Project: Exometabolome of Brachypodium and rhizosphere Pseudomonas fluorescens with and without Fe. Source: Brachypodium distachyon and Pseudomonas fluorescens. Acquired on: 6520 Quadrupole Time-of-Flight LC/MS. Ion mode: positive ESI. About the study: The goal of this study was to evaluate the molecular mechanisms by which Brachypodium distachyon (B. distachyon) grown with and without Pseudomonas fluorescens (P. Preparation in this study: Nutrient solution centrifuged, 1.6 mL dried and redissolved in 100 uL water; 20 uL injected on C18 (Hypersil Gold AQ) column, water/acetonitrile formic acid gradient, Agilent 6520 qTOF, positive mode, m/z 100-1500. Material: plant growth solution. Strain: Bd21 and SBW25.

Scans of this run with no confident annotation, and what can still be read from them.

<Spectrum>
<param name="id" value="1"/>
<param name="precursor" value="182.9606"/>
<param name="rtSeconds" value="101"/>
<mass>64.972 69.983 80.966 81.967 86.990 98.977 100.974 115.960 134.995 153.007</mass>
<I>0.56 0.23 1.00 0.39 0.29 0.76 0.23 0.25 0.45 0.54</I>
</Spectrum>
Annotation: Likely inorganic or metal-containing ion. (p = 0.80)

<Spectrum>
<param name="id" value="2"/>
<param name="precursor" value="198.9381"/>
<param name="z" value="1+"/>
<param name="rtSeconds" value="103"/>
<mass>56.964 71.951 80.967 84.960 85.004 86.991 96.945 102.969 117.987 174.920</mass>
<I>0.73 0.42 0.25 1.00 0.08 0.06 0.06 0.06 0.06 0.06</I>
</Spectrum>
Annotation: Likely inorganic or metal-containing ion. (p = 0.80)

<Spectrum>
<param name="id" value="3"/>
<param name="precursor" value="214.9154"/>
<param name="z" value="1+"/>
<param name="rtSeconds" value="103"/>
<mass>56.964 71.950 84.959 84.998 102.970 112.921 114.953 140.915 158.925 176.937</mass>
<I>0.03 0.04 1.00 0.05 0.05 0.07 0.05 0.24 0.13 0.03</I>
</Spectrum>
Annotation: Likely inorganic or metal-containing ion. (p = 0.80)

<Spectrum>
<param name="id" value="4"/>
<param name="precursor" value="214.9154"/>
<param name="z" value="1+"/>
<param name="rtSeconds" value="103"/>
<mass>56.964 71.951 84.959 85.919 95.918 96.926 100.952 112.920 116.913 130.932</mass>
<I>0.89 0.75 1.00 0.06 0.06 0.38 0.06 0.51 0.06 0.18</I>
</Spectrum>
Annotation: Likely inorganic or metal-containing ion. (p = 0.80)

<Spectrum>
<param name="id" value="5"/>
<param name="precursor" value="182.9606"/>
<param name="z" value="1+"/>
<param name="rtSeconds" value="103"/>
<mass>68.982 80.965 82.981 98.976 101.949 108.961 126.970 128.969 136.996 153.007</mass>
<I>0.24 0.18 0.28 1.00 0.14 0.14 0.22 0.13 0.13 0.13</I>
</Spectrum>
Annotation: Likely inorganic or metal-containing ion. This scan alone may not settle the call. (p = 0.78)

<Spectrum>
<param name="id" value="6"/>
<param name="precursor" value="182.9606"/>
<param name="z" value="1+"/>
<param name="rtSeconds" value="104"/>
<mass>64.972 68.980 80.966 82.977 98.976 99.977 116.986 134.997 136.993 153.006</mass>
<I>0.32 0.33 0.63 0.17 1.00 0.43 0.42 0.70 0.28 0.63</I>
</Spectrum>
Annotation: Likely inorganic or metal-containing ion. (p = 0.80)

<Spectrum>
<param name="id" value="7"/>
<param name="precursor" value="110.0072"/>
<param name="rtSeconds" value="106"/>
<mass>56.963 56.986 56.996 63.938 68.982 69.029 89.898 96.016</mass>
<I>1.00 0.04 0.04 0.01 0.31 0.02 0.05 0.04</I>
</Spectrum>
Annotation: Likely inorganic or metal-containing ion. (p = 0.80)

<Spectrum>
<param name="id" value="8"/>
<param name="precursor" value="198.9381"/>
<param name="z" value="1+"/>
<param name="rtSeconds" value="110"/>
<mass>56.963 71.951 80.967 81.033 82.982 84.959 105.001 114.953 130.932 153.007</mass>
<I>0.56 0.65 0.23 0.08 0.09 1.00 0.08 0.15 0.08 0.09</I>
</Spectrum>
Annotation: Likely inorganic or metal-containing ion. (p = 0.80)

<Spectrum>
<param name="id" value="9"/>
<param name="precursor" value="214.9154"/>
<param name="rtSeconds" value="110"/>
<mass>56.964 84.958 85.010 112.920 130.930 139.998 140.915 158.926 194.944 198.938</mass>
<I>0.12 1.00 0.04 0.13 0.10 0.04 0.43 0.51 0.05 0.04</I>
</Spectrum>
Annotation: Likely inorganic or metal-containing ion. (p = 0.80)

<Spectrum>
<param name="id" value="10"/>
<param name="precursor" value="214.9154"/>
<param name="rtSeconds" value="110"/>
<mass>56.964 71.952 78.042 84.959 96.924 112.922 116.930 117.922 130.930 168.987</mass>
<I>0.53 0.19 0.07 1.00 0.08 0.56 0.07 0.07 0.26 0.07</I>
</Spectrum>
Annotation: Likely inorganic or metal-containing ion. (p = 0.80)

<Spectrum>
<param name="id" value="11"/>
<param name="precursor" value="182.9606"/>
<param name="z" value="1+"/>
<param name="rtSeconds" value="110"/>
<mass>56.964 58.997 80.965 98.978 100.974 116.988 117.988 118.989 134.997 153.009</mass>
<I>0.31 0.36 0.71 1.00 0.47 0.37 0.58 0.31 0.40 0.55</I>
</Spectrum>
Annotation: Likely inorganic or metal-containing ion. This scan alone may not settle the call. (p = 0.78)

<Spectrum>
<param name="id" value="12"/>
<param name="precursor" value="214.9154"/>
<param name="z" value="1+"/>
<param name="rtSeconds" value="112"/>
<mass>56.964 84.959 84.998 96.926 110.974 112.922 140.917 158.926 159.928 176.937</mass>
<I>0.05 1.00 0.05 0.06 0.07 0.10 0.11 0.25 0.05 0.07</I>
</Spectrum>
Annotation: Likely inorganic or metal-containing ion. (p = 0.80)

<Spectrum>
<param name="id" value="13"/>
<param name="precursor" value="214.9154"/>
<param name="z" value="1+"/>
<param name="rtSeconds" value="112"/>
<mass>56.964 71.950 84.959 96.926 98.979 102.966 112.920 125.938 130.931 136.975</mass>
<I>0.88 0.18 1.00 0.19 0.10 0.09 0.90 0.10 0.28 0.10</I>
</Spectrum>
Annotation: Likely inorganic or metal-containing ion. (p = 0.80)

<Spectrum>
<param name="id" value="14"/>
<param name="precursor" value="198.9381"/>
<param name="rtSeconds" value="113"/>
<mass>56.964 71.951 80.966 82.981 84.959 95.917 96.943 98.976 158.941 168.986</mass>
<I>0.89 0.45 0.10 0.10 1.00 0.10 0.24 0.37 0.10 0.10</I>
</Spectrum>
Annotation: Likely inorganic or metal-containing ion. (p = 0.80)

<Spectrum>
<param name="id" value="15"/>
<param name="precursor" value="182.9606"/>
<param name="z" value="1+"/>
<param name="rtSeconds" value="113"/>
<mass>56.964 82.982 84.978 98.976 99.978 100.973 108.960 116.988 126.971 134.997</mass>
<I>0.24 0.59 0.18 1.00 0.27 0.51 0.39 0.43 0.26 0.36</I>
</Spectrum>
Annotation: Likely inorganic or metal-containing ion. This scan alone may not settle the call. (p = 0.78)

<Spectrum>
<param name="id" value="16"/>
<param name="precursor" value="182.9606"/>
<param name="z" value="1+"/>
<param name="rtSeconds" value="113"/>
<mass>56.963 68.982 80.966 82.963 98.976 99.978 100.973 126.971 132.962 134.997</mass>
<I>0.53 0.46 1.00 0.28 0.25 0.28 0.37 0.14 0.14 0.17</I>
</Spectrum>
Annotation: Likely inorganic or metal-containing ion. (p = 0.80)

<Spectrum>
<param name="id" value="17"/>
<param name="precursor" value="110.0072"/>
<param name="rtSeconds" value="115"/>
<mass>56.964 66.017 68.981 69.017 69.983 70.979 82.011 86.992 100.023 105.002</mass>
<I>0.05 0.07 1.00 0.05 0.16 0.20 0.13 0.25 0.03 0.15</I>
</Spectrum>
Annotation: Likely magnesium adduct ion: MgC3H4NO2+. (p = 0.73)

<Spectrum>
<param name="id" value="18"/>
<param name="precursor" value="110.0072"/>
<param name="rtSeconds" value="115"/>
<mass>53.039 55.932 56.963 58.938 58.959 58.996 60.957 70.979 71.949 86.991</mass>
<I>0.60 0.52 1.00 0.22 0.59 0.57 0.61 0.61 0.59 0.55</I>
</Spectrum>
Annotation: Likely inorganic or metal-containing ion. This scan alone may not settle the call. (p = 0.78)

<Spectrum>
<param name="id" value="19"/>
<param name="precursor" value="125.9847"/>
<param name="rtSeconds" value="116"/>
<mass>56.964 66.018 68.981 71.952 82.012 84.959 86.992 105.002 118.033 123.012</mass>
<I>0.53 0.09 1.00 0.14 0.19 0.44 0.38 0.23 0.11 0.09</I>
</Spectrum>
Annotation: Likely magnesium adduct ion: MgC3H4NOS+. (p = 0.77)

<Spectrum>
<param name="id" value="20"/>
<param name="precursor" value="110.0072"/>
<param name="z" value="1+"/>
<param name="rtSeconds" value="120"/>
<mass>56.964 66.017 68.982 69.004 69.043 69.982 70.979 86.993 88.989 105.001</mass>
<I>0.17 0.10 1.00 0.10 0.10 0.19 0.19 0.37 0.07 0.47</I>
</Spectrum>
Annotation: Likely magnesium adduct ion: MgC3H4NO2+. This scan alone may not settle the call. (p = 0.72)

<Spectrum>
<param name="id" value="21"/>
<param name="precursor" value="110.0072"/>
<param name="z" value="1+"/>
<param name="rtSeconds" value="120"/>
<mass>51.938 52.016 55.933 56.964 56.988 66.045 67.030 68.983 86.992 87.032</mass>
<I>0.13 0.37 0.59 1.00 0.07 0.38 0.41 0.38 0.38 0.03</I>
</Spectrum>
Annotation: Likely inorganic or metal-containing ion. This scan alone may not settle the call. (p = 0.76)

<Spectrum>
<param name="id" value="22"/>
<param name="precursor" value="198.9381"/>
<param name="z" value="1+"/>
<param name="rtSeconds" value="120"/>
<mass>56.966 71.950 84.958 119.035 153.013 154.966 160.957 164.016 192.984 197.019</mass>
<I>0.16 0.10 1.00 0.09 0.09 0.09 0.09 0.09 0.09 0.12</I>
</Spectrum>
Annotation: Likely inorganic or metal-containing ion. This scan alone may not settle the call. (p = 0.78)

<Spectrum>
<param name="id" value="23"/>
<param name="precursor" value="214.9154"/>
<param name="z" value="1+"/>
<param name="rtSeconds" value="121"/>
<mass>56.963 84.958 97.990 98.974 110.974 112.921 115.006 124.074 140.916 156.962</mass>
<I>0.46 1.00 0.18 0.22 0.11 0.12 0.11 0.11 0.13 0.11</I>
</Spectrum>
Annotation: Likely inorganic or metal-containing ion. This scan alone may not settle the call. (p = 0.78)

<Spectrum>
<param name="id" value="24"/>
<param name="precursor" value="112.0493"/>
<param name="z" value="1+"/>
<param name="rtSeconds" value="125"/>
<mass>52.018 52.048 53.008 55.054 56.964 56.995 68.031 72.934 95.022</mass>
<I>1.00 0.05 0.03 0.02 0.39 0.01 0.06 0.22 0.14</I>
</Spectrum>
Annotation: [M+H]+ of C4H5N3O; best candidate, uncertain: Cytosine, N=c1ccnc(O)[nH]1. (p = 0.55).
Peaks: 52.018: C3H2N+ loss of CH4N2O
Chance of each structure for C4H5N3O [M+H]+: Cytosine, N=c1ccnc(O)[nH]1 0.55 | Isocytosine, Nc1nc(=O)cc[nH]1 0.08 | something else 0.37

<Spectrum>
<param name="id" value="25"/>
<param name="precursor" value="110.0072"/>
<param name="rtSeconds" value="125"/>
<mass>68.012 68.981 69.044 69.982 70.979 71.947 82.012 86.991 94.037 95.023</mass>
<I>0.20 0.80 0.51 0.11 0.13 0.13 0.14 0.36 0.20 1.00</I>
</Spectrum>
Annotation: Likely magnesium adduct ion: MgC3H4NO2+. This scan alone may not settle the call. (p = 0.69)

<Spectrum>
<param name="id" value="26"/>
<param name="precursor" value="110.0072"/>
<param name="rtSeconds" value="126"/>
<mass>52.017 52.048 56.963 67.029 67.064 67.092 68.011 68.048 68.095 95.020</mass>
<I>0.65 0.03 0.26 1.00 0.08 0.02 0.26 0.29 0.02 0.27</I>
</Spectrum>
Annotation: Likely inorganic or metal-containing ion. This scan alone may not settle the call. (p = 0.73)

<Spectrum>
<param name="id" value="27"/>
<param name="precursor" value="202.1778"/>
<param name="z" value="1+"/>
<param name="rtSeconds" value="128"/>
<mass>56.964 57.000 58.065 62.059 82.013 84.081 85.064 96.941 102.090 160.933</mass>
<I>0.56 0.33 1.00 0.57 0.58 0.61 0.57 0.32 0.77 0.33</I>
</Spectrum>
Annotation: Likely formula C11H23NO2 ([M+H]+, ion C11H24NO2+). Much of the strong signal is not assigned to this ion.

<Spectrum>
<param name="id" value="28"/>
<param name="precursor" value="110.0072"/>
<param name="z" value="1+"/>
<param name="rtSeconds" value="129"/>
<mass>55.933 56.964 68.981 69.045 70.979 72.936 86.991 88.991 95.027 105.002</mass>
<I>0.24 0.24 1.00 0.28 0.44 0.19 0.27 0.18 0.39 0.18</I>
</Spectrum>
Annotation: Likely magnesium adduct ion: MgC3H4NO2+. This scan alone may not settle the call. (p = 0.56)

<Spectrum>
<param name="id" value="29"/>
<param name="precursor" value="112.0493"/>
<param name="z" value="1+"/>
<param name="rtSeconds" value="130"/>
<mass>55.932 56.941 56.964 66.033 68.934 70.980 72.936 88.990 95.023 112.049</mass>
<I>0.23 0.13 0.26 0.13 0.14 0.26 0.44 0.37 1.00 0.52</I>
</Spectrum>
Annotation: Likely formula C4H5N3O ([M+H]+, ion C4H6N3O+). Much of the strong signal is not assigned to this ion.

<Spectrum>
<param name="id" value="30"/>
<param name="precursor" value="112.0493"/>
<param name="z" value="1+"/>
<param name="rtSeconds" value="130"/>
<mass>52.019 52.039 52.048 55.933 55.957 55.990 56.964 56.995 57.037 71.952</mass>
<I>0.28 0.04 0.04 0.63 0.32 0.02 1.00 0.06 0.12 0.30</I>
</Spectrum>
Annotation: The ion is C4H6N3O+. This scan alone may not settle the call. Much of the strong signal is not assigned to this ion.

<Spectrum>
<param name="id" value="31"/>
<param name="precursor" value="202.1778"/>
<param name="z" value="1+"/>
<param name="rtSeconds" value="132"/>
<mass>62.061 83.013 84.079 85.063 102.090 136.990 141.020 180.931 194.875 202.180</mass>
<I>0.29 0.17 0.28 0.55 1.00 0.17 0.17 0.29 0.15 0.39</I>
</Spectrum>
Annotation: Tentative composition C11H24NO2+. Much of the strong signal is not assigned to this ion.

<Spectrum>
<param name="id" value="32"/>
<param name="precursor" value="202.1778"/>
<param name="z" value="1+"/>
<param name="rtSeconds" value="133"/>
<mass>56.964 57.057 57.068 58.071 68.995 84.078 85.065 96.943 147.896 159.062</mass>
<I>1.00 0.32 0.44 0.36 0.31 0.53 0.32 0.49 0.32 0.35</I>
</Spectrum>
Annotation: Tentative composition C11H24NO2+. Much of the strong signal is not assigned to this ion.

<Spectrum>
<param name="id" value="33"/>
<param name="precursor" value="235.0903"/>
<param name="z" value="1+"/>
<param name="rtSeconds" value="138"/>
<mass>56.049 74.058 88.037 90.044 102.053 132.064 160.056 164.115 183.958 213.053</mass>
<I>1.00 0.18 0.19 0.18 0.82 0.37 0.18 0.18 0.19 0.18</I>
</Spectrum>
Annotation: Likely formula C8H14N2O6 ([M+H]+, ion C8H15N2O6+).

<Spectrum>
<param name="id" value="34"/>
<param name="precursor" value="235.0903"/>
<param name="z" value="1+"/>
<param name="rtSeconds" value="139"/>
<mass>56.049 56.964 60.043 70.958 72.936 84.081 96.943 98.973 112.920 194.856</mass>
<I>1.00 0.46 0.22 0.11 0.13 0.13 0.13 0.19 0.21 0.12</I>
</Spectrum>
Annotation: The ion is C8H15N2O6+. This scan alone may not settle the call. Much of the strong signal is not assigned to this ion.
